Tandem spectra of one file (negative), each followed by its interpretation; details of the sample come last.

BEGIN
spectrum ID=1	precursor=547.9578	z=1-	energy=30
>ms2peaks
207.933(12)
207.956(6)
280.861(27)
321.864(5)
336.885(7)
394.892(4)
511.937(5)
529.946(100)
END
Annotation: Reads as inorganic or metal-containing ion. Retention 11.5 min.

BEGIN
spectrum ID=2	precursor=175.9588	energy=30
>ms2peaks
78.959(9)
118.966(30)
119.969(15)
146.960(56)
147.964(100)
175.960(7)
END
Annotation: Reads as inorganic or metal-containing ion. Retention 11.2 min.

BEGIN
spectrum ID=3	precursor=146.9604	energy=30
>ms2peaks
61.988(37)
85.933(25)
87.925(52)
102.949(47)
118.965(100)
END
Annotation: Reads as inorganic or metal-containing ion. Retention 11.2 min.

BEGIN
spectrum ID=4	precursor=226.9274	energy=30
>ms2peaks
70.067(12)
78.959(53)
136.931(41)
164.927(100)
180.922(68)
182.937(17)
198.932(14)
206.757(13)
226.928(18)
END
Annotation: Reads as inorganic or metal-containing ion. Retention 11.3 min.

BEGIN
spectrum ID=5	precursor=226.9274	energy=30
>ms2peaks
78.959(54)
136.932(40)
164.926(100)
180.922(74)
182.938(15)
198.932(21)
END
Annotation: Reads as inorganic or metal-containing ion. Retention 11.2 min.

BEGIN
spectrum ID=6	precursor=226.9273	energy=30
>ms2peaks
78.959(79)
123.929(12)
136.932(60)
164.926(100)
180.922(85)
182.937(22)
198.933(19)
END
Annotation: Reads as inorganic or metal-containing ion. Retention 11.1 min.

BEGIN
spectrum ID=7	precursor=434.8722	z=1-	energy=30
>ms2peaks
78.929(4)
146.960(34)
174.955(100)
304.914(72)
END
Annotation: Reads as inorganic or metal-containing ion. Retention 11.1 min.

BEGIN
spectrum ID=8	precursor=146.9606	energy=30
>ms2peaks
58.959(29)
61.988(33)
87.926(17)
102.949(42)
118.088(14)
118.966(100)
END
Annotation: Reads as inorganic or metal-containing ion. Retention 11.2 min.

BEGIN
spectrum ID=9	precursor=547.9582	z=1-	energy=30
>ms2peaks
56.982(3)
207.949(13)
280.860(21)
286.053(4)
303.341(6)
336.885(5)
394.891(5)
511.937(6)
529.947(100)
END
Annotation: Reads as inorganic or metal-containing ion. Retention 11.5 min.

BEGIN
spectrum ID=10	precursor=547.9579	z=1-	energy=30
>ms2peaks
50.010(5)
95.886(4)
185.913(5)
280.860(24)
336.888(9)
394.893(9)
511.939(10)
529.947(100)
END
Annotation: Reads as inorganic or metal-containing ion. Retention 11.4 min.

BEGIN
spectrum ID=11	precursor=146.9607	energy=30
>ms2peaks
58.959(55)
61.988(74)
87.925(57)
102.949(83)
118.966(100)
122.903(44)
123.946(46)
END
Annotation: Reads as inorganic or metal-containing ion. Retention 11.6 min.

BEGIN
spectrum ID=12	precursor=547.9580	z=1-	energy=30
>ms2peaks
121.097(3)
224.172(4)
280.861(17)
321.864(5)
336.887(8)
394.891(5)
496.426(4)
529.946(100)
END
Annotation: Reads as inorganic or metal-containing ion. Retention 11.6 min.

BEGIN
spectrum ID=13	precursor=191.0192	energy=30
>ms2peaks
58.959(6)
85.030(27) (C4H5O2-)
87.009(45) (C3H3O3-)
87.925(6)
102.949(100)
111.008(100) (C5H3O3-)
129.019(6) (C5H5O4-)
142.992(8)
146.938(18)
170.988(9)
191.019(9) (C6H7O7- precursor)
END
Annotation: Likely Citric acid, O=C(O)CC(O)(CC(=O)O)C(=O)O (C6H8O7, [M-H]-). Retention 11.6 min.
Candidates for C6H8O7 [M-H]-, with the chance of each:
Citric acid, O=C(O)CC(O)(CC(=O)O)C(=O)O 0.88
not listed 0.12

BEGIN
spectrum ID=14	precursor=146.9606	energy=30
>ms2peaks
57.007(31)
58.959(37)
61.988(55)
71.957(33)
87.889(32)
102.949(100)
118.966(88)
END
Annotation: Reads as inorganic or metal-containing ion. Retention 11.4 min.

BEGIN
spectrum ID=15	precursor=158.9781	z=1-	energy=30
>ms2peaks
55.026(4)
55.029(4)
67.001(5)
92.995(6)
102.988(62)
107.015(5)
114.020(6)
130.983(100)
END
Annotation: Likely magnesium adduct ion: MgC3H3O6-. A better scan would help confirm this. Retention 11.2 min.

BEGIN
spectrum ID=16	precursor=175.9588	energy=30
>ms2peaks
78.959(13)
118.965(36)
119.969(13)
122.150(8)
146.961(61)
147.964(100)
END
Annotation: Reads as inorganic or metal-containing ion. Retention 11.3 min.

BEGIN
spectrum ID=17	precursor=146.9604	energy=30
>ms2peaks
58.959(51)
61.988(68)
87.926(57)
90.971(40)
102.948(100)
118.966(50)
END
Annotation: Reads as inorganic or metal-containing ion. Retention 11.5 min.

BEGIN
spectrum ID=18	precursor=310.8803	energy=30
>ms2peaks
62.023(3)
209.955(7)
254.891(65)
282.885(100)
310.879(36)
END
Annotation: Reads as inorganic or metal-containing ion. Retention 11.2 min.

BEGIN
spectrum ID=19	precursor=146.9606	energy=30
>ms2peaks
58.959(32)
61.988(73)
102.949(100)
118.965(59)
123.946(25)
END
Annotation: Reads as inorganic or metal-containing ion. Retention 11.3 min.

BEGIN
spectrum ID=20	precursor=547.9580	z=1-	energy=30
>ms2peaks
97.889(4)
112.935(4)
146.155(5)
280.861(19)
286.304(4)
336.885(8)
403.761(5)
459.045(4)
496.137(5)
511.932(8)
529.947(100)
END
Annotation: Reads as inorganic or metal-containing ion. Retention 11.3 min.

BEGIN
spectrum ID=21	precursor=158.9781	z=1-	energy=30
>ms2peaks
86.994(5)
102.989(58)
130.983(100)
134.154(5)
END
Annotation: Likely magnesium adduct ion: MgC3H3O6-. Retention 11.1 min.

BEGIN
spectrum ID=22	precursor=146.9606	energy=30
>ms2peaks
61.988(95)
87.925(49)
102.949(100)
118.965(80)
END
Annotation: Reads as inorganic or metal-containing ion. Retention 11.5 min.

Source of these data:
Instrument: Thermo Q Exactive HF hybrid Orbitrap
Study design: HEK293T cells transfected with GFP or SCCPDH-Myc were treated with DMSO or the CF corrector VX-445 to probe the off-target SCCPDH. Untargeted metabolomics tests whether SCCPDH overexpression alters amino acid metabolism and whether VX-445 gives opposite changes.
Run type: pooled QC
Sample metadata: material: HEK cells; chromatography: HILIC; XBridge BEH Amide (100 x 2.1mm,2.5um)
Title: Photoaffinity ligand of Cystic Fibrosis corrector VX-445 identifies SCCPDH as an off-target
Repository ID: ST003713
